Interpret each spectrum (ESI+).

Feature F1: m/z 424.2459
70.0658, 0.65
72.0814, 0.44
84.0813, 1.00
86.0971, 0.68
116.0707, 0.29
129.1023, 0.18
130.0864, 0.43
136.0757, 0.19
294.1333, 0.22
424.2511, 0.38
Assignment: Fragments with one fitting formula: 130.0864 C6H12NO2+, 129.1023 C6H13N2O+, 116.0707 C5H10NO2+, 86.0971 C5H12N+, 84.0813 C5H10N+, 72.0814 C4H10N+, 70.0658 C4H8N+. Possible markers: 86.0971 (leucine or isoleucine immonium), 84.0813 (lysine or pipecolate immonium), 70.0658 (proline immonium). No formula scored well. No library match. RT = 142 s

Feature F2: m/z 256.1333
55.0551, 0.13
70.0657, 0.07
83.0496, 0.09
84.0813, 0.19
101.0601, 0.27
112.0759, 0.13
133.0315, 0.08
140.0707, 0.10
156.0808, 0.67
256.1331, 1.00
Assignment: Likely formula C16H18NO2 ([M]+, ion C16H18NO2+). (p = 0.86). RT = 148 s.
Fragment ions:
256.1331 C16H18NO2+ precursor
156.0808 C11H10N+ (C5H8O2 lost)
140.0707 C7H10NO2+ (C9H8 lost)
112.0759 C6H10NO+ (C10H8O lost)
101.0601 C5H9O2+ (C11H9N lost)
84.0813 C5H10N+ (C11H8O2 lost)
83.0496 C5H7O+ (C11H11NO lost)
70.0657 C4H8N+ (C12H10O2 lost)
55.0551 C4H7+
Possible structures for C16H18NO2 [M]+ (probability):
0.18 O=C(O)CCCC[n+]1ccc(-c2ccccc2)cc1 (in silico)
0.03 O=C(O)CCCC[n+]1cccc(-c2ccccc2)c1 (in silico)
0.79 none of these

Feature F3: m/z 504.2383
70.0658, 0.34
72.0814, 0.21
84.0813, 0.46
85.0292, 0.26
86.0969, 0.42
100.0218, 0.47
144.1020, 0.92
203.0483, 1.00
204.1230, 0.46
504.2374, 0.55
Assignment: Fragments with one fitting formula: 144.1020 C7H14NO2+, 86.0969 C5H12N+, 85.0292 C4H5O2+, 84.0813 C5H10N+, 72.0814 C4H10N+, 70.0658 C4H8N+. Possible markers: 86.0969 (leucine or isoleucine immonium), 84.0813 (lysine or pipecolate immonium), 70.0658 (proline immonium). No formula scored well. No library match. RT = 150 s

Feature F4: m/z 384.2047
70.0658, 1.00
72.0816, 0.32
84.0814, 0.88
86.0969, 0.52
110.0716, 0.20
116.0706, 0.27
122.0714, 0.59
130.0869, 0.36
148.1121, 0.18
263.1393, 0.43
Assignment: Fragments with one fitting formula: 148.1121 C10H14N+, 130.0869 C6H12NO2+, 122.0714 C6H8N3+, 116.0706 C5H10NO2+, 110.0716 C5H8N3+, 86.0969 C5H12N+, 84.0814 C5H10N+, 70.0658 C4H8N+. Possible markers: 110.0716 (histidine immonium), 86.0969 (leucine or isoleucine immonium), 84.0814 (lysine or pipecolate immonium). No formula scored well. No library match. RT = 152 s

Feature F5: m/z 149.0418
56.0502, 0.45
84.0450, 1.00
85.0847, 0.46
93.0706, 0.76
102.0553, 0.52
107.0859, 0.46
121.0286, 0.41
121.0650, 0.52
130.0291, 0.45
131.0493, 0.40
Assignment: No formula scored well. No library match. RT = 152 s

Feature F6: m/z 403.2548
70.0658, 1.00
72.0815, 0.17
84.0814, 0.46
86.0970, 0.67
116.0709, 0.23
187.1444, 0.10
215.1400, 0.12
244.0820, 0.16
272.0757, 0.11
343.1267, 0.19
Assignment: Likely formula C18H34N4O6 ([M+H]+, ion C18H35N4O6+). (p = 0.76). RT = 155 s.
Fragment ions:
244.0820 C10H14NO6+ (C8H21N3 lost)
215.1400 C10H19N2O3+ (C8H16N2O3 lost)
187.1444 C9H19N2O2+
116.0709 C5H10NO2+
86.0970 C5H12N+
84.0814 C5H10N+
72.0815 C4H10N+
70.0658 C4H8N+

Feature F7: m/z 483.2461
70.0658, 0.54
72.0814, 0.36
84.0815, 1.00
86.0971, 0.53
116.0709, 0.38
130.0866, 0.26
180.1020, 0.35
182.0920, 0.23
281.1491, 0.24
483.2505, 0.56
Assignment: Fragments with one fitting formula: 130.0866 C6H12NO2+, 116.0709 C5H10NO2+, 86.0971 C5H12N+, 84.0815 C5H10N+, 72.0814 C4H10N+, 70.0658 C4H8N+. Possible markers: 86.0971 (leucine or isoleucine immonium), 84.0815 (lysine or pipecolate immonium), 70.0658 (proline immonium). No formula scored well. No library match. RT = 157 s

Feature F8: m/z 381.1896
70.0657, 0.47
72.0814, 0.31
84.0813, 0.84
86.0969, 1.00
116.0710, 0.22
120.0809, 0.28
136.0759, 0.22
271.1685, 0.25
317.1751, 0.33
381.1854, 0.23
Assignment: Losses from the precursor: CH2O2 + H2O to 317.1751. Fragments with one fitting formula: 136.0759 C8H10NO+, 120.0809 C8H10N+, 116.0710 C5H10NO2+, 86.0969 C5H12N+, 84.0813 C5H10N+, 72.0814 C4H10N+, 70.0657 C4H8N+. Possible markers: 136.0759 (tyrosine immonium), 120.0809 (phenylalanine immonium), 86.0969 (leucine or isoleucine immonium). No formula scored well. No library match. RT = 158 s

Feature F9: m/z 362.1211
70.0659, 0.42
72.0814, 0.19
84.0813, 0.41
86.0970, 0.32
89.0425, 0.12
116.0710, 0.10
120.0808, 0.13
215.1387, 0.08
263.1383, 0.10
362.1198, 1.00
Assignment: Fragments with one fitting formula: 120.0808 C8H10N+, 116.0710 C5H10NO2+, 86.0970 C5H12N+, 84.0813 C5H10N+, 72.0814 C4H10N+, 70.0659 C4H8N+. Possible markers: 120.0808 (phenylalanine immonium), 86.0970 (leucine or isoleucine immonium), 84.0813 (lysine or pipecolate immonium). Tentative formulas, best first: C22H20NO2S+ (80% of fragment height). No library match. RT = 164 s

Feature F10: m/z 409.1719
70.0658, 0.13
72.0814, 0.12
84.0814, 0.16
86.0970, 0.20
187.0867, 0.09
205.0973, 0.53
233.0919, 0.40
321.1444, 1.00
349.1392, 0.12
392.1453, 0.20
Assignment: Losses from the precursor: NH3 to 392.1453. Tentative formulas, best first: C18H25N4O7+ (93% of fragment height). If right, neutral C18H24N4O7, [M+H]+. Under C18H25N4O7+: assigned ions: 392.1453 C18H22N3O7+, 349.1392 C17H21N2O6+, 321.1444 C16H21N2O5+, 233.0919 C12H13N2O3+, 205.0973 C11H13N2O2+, 187.0867 C11H11N2O+, 86.0970 C5H12N+, 84.0814 C5H10N+, 72.0814 C4H10N+, 70.0658 C4H8N+. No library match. RT = 170 s

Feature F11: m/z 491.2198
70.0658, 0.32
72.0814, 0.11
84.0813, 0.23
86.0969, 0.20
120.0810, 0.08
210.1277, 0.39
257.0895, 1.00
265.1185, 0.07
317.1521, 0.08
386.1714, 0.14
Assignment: Fragments with one fitting formula: 120.0810 C8H10N+, 86.0969 C5H12N+, 84.0813 C5H10N+, 72.0814 C4H10N+, 70.0658 C4H8N+. Possible markers: 86.0969 (leucine or isoleucine immonium), 84.0813 (lysine or pipecolate immonium), 70.0658 (proline immonium). Tentative formulas, best first: C25H35N2O6S+ (94% of fragment height). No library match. RT = 172 s

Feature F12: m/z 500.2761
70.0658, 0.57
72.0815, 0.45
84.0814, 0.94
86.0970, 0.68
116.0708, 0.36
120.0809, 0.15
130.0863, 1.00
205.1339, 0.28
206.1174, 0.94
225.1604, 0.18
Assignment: Likely formula C27H37N3O6 ([M+H]+, ion C27H38N3O6+). (p = 0.75). RT = 172 s.
Fragment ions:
225.1604 C12H21N2O2+
206.1174 C12H16NO2+
205.1339 C12H17N2O+
130.0863 C6H12NO2+
120.0809 C8H10N+
116.0708 C5H10NO2+
86.0970 C5H12N+
84.0814 C5H10N+
72.0815 C4H10N+
70.0658 C4H8N+
Possible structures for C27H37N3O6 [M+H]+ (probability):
0.15 O=C(CO)NCCCCN(CCCNC(=O)CCc1ccc(O)cc1)C(=O)CCc1ccc(O)cc1 (in silico)
0.85 none of these

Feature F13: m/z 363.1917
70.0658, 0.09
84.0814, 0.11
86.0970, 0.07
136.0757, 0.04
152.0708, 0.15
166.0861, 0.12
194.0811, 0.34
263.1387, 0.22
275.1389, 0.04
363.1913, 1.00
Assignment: Fragments with one fitting formula: 152.0708 C8H10NO2+, 136.0757 C8H10NO+, 86.0970 C5H12N+, 84.0814 C5H10N+, 70.0658 C4H8N+. Possible markers: 86.0970 (leucine or isoleucine immonium), 84.0814 (lysine or pipecolate immonium), 70.0658 (proline immonium). Tentative formulas, best first: C19H27N2O5+ (90% of fragment height). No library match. RT = 174 s

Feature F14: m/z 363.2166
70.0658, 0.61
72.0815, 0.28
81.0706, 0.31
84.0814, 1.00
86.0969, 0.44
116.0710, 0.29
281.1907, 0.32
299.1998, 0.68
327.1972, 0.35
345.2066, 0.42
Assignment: Losses from the precursor: H2O to 345.2066, 2 H2O to 327.1972. Fragments with one fitting formula: 116.0710 C5H10NO2+, 86.0969 C5H12N+, 84.0814 C5H10N+, 81.0706 C6H9+, 72.0815 C4H10N+, 70.0658 C4H8N+. Possible markers: 86.0969 (leucine or isoleucine immonium), 84.0814 (lysine or pipecolate immonium), 70.0658 (proline immonium). No formula scored well. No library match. RT = 176 s

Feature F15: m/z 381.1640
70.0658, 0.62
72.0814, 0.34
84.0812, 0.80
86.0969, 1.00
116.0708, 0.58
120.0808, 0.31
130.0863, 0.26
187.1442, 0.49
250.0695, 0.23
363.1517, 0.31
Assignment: Fragments with one fitting formula: 130.0863 C6H12NO2+, 120.0808 C8H10N+, 116.0708 C5H10NO2+, 86.0969 C5H12N+, 84.0812 C5H10N+, 72.0814 C4H10N+, 70.0658 C4H8N+. Possible markers: 120.0808 (phenylalanine immonium), 86.0969 (leucine or isoleucine immonium), 84.0812 (lysine or pipecolate immonium). No formula scored well. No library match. RT = 179 s

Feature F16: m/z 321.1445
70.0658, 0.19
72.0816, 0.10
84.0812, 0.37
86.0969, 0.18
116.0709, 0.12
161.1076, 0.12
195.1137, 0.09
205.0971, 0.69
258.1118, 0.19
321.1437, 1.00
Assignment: Tentative formulas, best first: C16H21N2O5+ (93% of fragment height). If right, neutral C16H20N2O5, [M+H]+. Under C16H21N2O5+: peaks explained: 258.1118 C15H16NO3+, 205.0971 C11H13N2O2+, 195.1137 C10H15N2O2+, 161.1076 C10H13N2+, 116.0709 C5H10NO2+, 86.0969 C5H12N+, 84.0812 C5H10N+, 72.0816 C4H10N+, 70.0658 C4H8N+. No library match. RT = 180 s

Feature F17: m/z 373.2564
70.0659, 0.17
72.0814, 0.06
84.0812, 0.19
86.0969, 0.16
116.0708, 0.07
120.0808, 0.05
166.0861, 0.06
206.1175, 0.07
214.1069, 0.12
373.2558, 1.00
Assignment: Fragments with one fitting formula: 120.0808 C8H10N+, 116.0708 C5H10NO2+, 86.0969 C5H12N+, 84.0812 C5H10N+, 72.0814 C4H10N+, 70.0659 C4H8N+. Possible markers: 120.0808 (phenylalanine immonium), 86.0969 (leucine or isoleucine immonium), 84.0812 (lysine or pipecolate immonium). No formula scored well. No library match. RT = 181 s

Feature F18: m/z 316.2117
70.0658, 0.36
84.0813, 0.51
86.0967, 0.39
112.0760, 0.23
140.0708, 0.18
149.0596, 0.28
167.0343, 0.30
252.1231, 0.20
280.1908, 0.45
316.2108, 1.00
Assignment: Ion formula probably C16H30NO5+. This scan alone may not settle the call. (p = 0.67). RT = 181 s.
Fragment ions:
316.2108 C16H30NO5+ precursor
280.1908 C16H26NO3+ (2 H2O lost)
167.0343 C8H7O4+ (C8H23NO lost)
149.0596 C9H9O2+ (C7H21NO3 lost)
140.0708 C7H10NO2+ (C9H20O3 lost)
112.0760 C6H10NO+
86.0967 C5H12N+
84.0813 C5H10N+
70.0658 C4H8N+
Possible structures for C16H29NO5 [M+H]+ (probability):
0.11 CC(C)(C)OC(=O)N1CCCC(C(=O)OCCCCCO)C1 (in silico)
0.89 none of these

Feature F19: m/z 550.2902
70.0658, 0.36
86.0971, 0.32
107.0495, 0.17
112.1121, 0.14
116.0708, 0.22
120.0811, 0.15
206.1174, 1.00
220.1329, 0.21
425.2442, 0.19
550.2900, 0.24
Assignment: Fragments with one fitting formula: 120.0811 C8H10N+, 116.0708 C5H10NO2+, 112.1121 C7H14N+, 107.0495 C7H7O+, 86.0971 C5H12N+, 70.0658 C4H8N+. Possible markers: 86.0971 (leucine or isoleucine immonium), 70.0658 (proline immonium). Tentative formulas, best first: C31H40N3O6+ (94% of fragment height). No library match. RT = 181 s

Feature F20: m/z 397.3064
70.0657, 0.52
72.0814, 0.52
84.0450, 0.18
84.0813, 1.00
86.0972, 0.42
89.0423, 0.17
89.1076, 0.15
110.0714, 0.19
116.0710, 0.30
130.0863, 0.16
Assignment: Ion formula probably C22H41N2O4+. (p = 0.75). RT = 182 s.
Fragment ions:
130.0863 C6H12NO2+
116.0710 C5H10NO2+
89.1076 C4H13N2+
86.0972 C5H12N+
84.0813 C5H10N+
84.0450 C4H6NO+
72.0814 C4H10N+
70.0657 C4H8N+

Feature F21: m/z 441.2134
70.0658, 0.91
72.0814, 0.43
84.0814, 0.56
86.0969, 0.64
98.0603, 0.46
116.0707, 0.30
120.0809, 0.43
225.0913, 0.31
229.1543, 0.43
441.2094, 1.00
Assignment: Fragments with one fitting formula: 120.0809 C8H10N+, 116.0707 C5H10NO2+, 98.0603 C5H8NO+, 86.0969 C5H12N+, 84.0814 C5H10N+, 72.0814 C4H10N+, 70.0658 C4H8N+. Possible markers: 120.0809 (phenylalanine immonium), 86.0969 (leucine or isoleucine immonium), 84.0814 (lysine or pipecolate immonium). Tentative formulas, best first: C23H29N4O5+ (96% of fragment height). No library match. RT = 183 s

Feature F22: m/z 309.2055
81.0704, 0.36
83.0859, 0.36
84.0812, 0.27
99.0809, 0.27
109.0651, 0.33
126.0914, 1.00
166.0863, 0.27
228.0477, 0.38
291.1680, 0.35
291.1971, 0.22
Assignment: Fragments with one fitting formula: 109.0651 C7H9O+, 99.0809 C6H11O+, 84.0812 C5H10N+, 83.0859 C6H11+, 81.0704 C6H9+. Possible markers: 84.0812 (lysine or pipecolate immonium). No formula scored well. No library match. RT = 185 s

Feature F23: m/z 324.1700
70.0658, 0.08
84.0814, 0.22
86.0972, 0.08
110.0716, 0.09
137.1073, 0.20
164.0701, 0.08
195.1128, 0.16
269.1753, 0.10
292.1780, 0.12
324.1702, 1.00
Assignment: Likely formula C19H21N3O2 ([M+H]+, ion C19H22N3O2+). This scan alone may not settle the call. (p = 0.75). RT = 187 s.
Fragment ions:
324.1702 C19H22N3O2+ precursor
195.1128 C10H15N2O2+ (C9H7N lost)
164.0701 C9H10NO2+ (C10H12N2 lost)
137.1073 C8H13N2+ (C11H9NO2 lost)
110.0716 C5H8N3+
86.0972 C5H12N+
84.0814 C5H10N+
70.0658 C4H8N+

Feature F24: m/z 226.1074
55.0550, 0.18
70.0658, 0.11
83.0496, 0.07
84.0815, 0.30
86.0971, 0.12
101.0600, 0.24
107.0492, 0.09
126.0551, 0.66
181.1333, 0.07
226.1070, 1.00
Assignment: Likely formula C11H15NO4 ([M+H]+, ion C11H16NO4+). (p = 0.71). RT = 193 s.
Fragment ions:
226.1070 C11H16NO4+ precursor
126.0551 C6H8NO2+ (C5H8O2 lost)
107.0492 C7H7O+ (C4H9NO3 lost)
101.0600 C5H9O2+ (C6H7NO2 lost)
86.0971 C5H12N+ (C6H4O4 lost)
84.0815 C5H10N+ (C6H6O4 lost)
83.0496 C5H7O+ (C6H9NO3 lost)
70.0658 C4H8N+ (C7H8O4 lost)
55.0550 C4H7+ (C7H9NO4 lost)

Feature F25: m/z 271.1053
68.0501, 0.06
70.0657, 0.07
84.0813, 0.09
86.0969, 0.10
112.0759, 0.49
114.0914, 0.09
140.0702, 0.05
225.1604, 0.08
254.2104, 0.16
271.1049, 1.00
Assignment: Likely formula C13H16N2O3 ([M+Na]+, ion C13H16N2NaO3+). This ion alone may not settle the call. (p = 0.87). RT = 194 s.
Fragment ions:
271.1049 C13H16N2NaO3+ precursor
140.0702 C7H10NO2+ (C6H6NNaO lost)
114.0914 C6H12NO+ (C7H4NNaO2 lost)
112.0759 C6H10NO+ (C7H6NNaO2 lost)
86.0969 C5H12N+ (C8H4NNaO3 lost)
84.0813 C5H10N+ (C8H6NNaO3 lost)
70.0657 C4H8N+
68.0501 C4H6N+

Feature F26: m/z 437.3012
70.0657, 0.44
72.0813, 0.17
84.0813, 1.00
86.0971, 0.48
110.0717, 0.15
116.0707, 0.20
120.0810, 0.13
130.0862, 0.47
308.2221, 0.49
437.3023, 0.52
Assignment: Tentative formulas, best first: C24H41N2O5+ (84% of fragment height). If right, neutral C24H40N2O5, [M+H]+. Under C24H41N2O5+: fragment formulas: 308.2221 C18H30NO3+, 130.0862 C6H12NO2+, 120.0810 C8H10N+, 116.0707 C5H10NO2+, 86.0971 C5H12N+, 84.0813 C5H10N+, 72.0813 C4H10N+, 70.0657 C4H8N+. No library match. RT = 198 s

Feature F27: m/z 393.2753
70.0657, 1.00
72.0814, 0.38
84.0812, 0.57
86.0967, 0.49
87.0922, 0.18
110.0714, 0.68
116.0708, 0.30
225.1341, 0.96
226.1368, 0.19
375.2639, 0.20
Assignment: Fragments with one fitting formula: 116.0708 C5H10NO2+, 110.0714 C5H8N3+, 87.0922 C4H11N2+, 86.0967 C5H12N+, 84.0812 C5H10N+, 72.0814 C4H10N+, 70.0657 C4H8N+. Possible markers: 110.0714 (histidine immonium), 86.0967 (leucine or isoleucine immonium), 84.0812 (lysine or pipecolate immonium). No formula scored well. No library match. RT = 198 s

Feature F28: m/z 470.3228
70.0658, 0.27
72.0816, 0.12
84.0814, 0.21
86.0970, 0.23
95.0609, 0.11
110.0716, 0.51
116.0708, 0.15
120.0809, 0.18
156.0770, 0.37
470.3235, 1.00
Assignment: Fragments with one fitting formula: 156.0770 C6H10N3O2+, 120.0809 C8H10N+, 116.0708 C5H10NO2+, 110.0716 C5H8N3+, 95.0609 C5H7N2+, 86.0970 C5H12N+, 84.0814 C5H10N+, 72.0816 C4H10N+, 70.0658 C4H8N+. Possible markers: 120.0809 (phenylalanine immonium), 110.0716 (histidine immonium), 86.0970 (leucine or isoleucine immonium). Tentative formulas, best first: C24H44N3O6+ (81% of fragment height). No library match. RT = 202 s

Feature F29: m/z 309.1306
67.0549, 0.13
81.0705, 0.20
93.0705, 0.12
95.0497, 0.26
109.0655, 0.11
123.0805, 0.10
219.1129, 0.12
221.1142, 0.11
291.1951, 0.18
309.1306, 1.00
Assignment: Fragments with one fitting formula: 123.0805 C8H11O+, 109.0655 C7H9O+, 95.0497 C6H7O+, 93.0705 C7H9+, 81.0705 C6H9+, 67.0549 C5H7+. No formula scored well. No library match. RT = 205 s

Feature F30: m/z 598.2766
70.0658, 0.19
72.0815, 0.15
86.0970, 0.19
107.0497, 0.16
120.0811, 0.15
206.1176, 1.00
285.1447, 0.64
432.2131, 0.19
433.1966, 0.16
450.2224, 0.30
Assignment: Fragments with one fitting formula: 120.0811 C8H10N+, 107.0497 C7H7O+, 86.0970 C5H12N+, 72.0815 C4H10N+, 70.0658 C4H8N+. Possible markers: 120.0811 (phenylalanine immonium), 86.0970 (leucine or isoleucine immonium), 70.0658 (proline immonium). No formula scored well. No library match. RT = 209 s

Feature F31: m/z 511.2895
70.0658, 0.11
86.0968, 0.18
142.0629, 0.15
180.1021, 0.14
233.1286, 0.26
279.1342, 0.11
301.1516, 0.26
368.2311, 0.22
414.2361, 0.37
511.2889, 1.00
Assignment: Likely formula C26H40N4O5 ([M+Na]+, ion C26H40N4NaO5+). Class: Polypeptides. (p = 0.79). RT = 210 s.
Fragment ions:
511.2889 C26H40N4NaO5+ precursor
414.2361 C21H33N3NaO4+ (C5H7NO lost)
368.2311 C20H31N3NaO2+ (C6H9NO3 lost)
279.1342 C14H19N2O4+
233.1286 C13H17N2O2+
180.1021 C10H14NO2+
142.0629 C8H9NNa+
86.0968 C5H12N+
70.0658 C4H8N+

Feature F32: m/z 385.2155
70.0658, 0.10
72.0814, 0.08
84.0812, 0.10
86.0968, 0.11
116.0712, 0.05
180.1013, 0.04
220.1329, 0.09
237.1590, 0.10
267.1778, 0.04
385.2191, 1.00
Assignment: Fragments with one fitting formula: 116.0712 C5H10NO2+, 86.0968 C5H12N+, 84.0812 C5H10N+, 72.0814 C4H10N+, 70.0658 C4H8N+. Possible markers: 86.0968 (leucine or isoleucine immonium), 84.0812 (lysine or pipecolate immonium), 70.0658 (proline immonium). Tentative formulas, best first: C19H33N2O4S+ (70% of fragment height). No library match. RT = 213 s

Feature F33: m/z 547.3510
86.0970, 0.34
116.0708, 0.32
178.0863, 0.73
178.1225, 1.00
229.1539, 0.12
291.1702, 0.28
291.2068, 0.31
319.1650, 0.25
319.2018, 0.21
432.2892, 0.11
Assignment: Fragments with one fitting formula: 116.0708 C5H10NO2+, 86.0970 C5H12N+. Possible markers: 86.0970 (leucine or isoleucine immonium). No formula scored well. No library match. RT = 216 s

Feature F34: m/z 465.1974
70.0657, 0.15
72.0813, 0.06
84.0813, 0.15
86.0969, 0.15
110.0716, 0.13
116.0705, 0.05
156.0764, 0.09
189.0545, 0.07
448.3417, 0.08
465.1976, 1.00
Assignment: Ion formula probably C21H29N4O8+. This spectrum alone may not be enough to confirm it. (p = 0.51). RT = 216 s.
Fragment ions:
465.1976 C21H29N4O8+ precursor
189.0545 C11H9O3+
156.0764 C6H10N3O2+
116.0705 C5H10NO2+
110.0716 C5H8N3+
86.0969 C5H12N+
84.0813 C5H10N+
72.0813 C4H10N+
70.0657 C4H8N+

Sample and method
Organism or sample type: Rattus norvegicus
Acquired on: Q Exactive
Sample metadata: latitude and longitude as deposited: 42.06 N, 87.67 W; method: C18 reverse phase, positive mode, Q Exactive; extract: methanol-water methanol-water (1:1); material: feces; time: time point 1; treatment: control diet; strain: Sprague Dawley
Project: ONR Primary - Stool and Plasma
